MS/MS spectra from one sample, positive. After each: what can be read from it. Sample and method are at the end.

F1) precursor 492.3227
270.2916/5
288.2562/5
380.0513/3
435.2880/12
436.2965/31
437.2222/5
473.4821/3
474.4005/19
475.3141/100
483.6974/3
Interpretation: Tentative composition C28H47NO4P+. Another ion of the same compound would help confirm this. Some main peaks are unassigned, so the spectrum may be mixed. Eluted at 2140 s.

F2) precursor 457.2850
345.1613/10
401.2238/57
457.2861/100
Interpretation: Mass differences fit C4H8 to 401.2238. Fragments: 401.2238 C24H34O3P+, 345.1613 C20H26O3P+. Likely formula C28H41O3P ([M+H]+, ion C28H42O3P+). (p = 0.71). Eluted at 1603 s.
Chance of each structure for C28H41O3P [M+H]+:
  CC(C)(C)c1cc(C(C)(C)C)c2op(O)oc3c(C(C)(C)C)cc(C(C)(C)C)cc3c2c1 (0.27)
  something else (0.73)

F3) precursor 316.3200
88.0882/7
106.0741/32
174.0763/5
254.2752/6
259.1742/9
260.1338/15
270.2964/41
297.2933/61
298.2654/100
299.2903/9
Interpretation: Tentative composition C19H42NO2+. Eluted at 1984 s.

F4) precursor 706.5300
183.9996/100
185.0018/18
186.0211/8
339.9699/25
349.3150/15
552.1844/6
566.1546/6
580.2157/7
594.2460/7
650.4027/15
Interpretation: Ranked ion formulas (unconfirmed): C38H78NO6P2+, score 0.12. Eluted at 1949 s.

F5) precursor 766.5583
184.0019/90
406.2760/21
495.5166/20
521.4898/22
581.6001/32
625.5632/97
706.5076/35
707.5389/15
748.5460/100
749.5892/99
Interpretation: Mass differences fit H2O to 748.5460. Eluted at 1672 s.

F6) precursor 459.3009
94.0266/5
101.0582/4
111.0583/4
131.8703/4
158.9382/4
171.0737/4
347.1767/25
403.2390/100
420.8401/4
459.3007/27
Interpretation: Mass differences fit C4H8 to 403.2390. Main product ions: 403.2390 C24H36O3P+, 347.1767 C20H28O3P+. Tentative composition C28H44O3P+. (p = 0.68). Eluted at 1956 s.
Chance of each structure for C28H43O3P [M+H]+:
  CCC(C)c1ccc(OP(=O)(CC(C)CC(C)(C)C)Oc2ccc(C(C)CC)cc2)cc1 (0.27)
  CCC(C)c1cccc(OP(=O)(CC(C)CC(C)(C)C)Oc2ccccc2C(C)CC)c1 (0.12)
  something else (0.61)

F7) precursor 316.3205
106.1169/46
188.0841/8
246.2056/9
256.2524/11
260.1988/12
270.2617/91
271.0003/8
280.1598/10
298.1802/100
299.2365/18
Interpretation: Tentative composition C19H42NO2+. Eluted at 2166 s.

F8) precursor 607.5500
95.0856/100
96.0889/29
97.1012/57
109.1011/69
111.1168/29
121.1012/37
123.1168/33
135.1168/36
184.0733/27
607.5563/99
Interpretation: Small ions: 135.1168 C10H15+, 123.1168 C9H15+, 121.1012 C9H13+, 111.1168 C8H15+, 109.1011 C8H13+, 97.1012 C7H13+, 95.0856 C7H11+. Eluted at 1713 s.

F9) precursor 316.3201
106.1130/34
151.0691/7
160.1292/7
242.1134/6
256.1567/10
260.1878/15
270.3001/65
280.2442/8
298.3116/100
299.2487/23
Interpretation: The ion is C19H42NO2+. Eluted at 2061 s.

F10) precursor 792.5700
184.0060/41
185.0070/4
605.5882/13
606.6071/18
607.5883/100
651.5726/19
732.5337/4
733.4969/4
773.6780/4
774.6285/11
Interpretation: Probably PS 36:0, C42H82NO10P, as [M+H]+. A better scan would help confirm this. (p = 0.74). Eluted at 2165 s.

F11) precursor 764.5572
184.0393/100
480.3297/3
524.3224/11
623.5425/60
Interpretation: Probably PC O-36:6, C44H78NO7P, as [M+H]+. A better scan would help confirm this. (p = 0.75). Eluted at 2245 s.

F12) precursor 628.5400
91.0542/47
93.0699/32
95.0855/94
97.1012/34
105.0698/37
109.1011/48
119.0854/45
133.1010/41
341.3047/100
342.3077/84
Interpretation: Small ions: 133.1010 C10H13+, 119.0854 C9H11+, 109.1011 C8H13+, 105.0698 C8H9+, 97.1012 C7H13+, 95.0855 C7H11+, 93.0699 C7H9+, 91.0542 C7H7+. Eluted at 2106 s.

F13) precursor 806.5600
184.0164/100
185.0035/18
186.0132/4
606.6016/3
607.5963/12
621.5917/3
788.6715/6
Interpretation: A weak lead: PC 38:7, C46H78NO8P, [M+H]+. What was isolated is the M+2 isotope of that ion. (p = 0.58). Eluted at 1967 s.

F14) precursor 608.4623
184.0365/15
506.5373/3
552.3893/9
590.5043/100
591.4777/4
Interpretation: The ion is C32H67NO7P+. A better scan would help confirm this. Some main peaks are unassigned, so the spectrum may be mixed. Eluted at 2005 s.

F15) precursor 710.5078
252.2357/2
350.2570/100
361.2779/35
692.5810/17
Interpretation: The ion is C40H73NO7P+. Class: Glycerophospholipids. A better scan would help confirm this. (p = 0.98). Eluted at 2394 s.

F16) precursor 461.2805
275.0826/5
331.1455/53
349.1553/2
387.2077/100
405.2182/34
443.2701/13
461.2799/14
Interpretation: Mass differences fit H2O to 443.2701, C4H8 to 405.2182. Ranked ion formulas (unconfirmed): C27H42O4P+, score 0.57. Top candidate: [M+H]+ of C27H41O4P. Assuming C27H42O4P+: fragments: 405.2182 C23H34O4P+, 387.2077 C23H32O3P+, 331.1455 C19H24O3P+. Eluted at 1541 s.

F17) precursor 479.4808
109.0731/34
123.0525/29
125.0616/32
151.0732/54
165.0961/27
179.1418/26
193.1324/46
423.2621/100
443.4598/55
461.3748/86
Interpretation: Mass differences fit 2 H2O to 443.4598. Eluted at 1941 s.

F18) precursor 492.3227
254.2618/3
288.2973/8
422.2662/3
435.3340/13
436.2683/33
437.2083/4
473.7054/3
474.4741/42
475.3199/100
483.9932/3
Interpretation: Tentative composition C28H47NO4P+. Another ion of the same compound would help confirm this. (p = 0.87). Eluted at 2062 s.

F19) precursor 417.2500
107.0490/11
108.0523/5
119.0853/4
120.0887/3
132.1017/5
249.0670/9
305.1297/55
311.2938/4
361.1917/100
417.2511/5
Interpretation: Small ions: 132.1017 C6H14NO2+, 107.0490 C7H7O+. Eluted at 1664 s.

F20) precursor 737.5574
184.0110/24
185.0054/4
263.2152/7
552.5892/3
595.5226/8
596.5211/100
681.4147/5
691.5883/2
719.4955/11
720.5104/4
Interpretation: Probably SM 37:5;O2, C42H77N2O6P, as [M+H]+. A better scan would help confirm this. (p = 0.80). Eluted at 1950 s.

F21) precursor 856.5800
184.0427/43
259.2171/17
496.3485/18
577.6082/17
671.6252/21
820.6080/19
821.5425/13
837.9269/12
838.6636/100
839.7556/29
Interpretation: Mass differences fit H2O + NH3 to 821.5425. Tentative composition C50H83NO8P+. A better scan would help confirm this. Some main peaks are unassigned, so the spectrum may be mixed. Eluted at 1564 s.

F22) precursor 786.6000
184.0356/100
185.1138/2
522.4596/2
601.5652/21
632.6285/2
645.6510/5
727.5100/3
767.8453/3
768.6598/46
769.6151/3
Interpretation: Tentative composition C44H85NO8P+. Class: Glycerophospholipids. (p = 0.67). Eluted at 1910 s.

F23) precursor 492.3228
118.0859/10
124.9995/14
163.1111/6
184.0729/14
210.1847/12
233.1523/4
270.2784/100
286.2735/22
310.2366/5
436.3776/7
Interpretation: Small ions: 118.0859 C5H12NO2+. Ranked ion formulas (unconfirmed): C28H47NO4P+, score 0.56. Top candidate: [M+H]+ of C28H46NO4P. Eluted at 1810 s.

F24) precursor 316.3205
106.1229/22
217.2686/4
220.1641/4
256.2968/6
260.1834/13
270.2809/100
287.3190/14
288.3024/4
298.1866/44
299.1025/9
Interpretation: Tentative composition C19H42NO2+. Eluted at 1849 s.

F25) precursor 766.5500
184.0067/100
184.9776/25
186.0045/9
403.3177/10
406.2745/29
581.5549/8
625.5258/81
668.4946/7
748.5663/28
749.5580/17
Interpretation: A weak lead: PS 34:0, C40H78NO10P, [M+H]+. What was isolated is the M+2 isotope of that ion. (p = 0.55). Eluted at 1867 s.

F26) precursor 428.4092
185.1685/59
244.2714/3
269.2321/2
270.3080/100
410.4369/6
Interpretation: Tentative composition C26H54NO3+. Some main peaks are unassigned, so the spectrum may be mixed. Eluted at 2021 s.

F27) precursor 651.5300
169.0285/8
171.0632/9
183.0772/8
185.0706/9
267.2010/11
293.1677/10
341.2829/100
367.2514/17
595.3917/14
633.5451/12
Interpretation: Likely formula C43H72O5 ([M+H-H2O]+, ion C43H71O4+). Class: Glycerolipids. A better scan would help confirm this. (p = 0.88). Eluted at 1624 s.

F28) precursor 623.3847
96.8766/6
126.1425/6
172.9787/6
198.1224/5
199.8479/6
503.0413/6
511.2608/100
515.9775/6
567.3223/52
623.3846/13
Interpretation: Mass differences fit C4H8 to 567.3223. Ranked ion formulas (unconfirmed): C38H56O5P+, score 0.10. Eluted at 2157 s.

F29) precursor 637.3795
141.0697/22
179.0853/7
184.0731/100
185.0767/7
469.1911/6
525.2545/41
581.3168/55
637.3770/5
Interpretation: Mass differences fit C4H8 to 581.3168. Small ions: 141.0697 C11H9+. Ranked ion formulas (unconfirmed): C32H53N4O9+, score 0.09. Eluted at 1844 s.

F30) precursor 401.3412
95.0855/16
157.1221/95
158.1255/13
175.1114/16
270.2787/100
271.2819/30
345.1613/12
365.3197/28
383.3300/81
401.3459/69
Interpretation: Mass differences fit H2O to 383.3300, 2 H2O to 365.3197. Small ions: 157.1221 C9H17O2+, 95.0855 C7H11+. Eluted at 1694 s.

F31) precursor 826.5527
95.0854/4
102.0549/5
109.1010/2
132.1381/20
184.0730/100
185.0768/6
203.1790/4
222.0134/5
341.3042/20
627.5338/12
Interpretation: Small ions: 132.1381 C7H18NO+, 102.0549 C4H8NO2+. Eluted at 1854 s.

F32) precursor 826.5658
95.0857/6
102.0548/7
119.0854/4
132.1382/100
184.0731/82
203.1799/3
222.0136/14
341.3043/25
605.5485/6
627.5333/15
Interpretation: Small ions: 132.1382 C7H18NO+, 102.0548 C4H8NO2+, 95.0857 C7H11+. Eluted at 2047 s.

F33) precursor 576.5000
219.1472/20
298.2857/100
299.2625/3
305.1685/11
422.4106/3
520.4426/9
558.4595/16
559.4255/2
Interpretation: Ranked ion formulas (unconfirmed): C36H66NO4+, score 0.13. Eluted at 2157 s.

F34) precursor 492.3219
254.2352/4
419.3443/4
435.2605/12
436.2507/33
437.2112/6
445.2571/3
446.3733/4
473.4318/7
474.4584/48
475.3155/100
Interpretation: Tentative composition C28H47NO4P+. Another ion of the same compound would help confirm this. Some main peaks are unassigned, so the spectrum may be mixed. Eluted at 1986 s.

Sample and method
Organism: Homo sapiens
Acquired on: LTQ Orbitrap Velos
Preparation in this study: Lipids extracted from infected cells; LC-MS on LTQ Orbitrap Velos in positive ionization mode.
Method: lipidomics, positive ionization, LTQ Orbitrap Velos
Dose: MOI 5
Material: cells
Strain: 2B4
Time: 12 h post-infection
Treatment: icSARS-CoV delta ORF6 mutant infection
Study: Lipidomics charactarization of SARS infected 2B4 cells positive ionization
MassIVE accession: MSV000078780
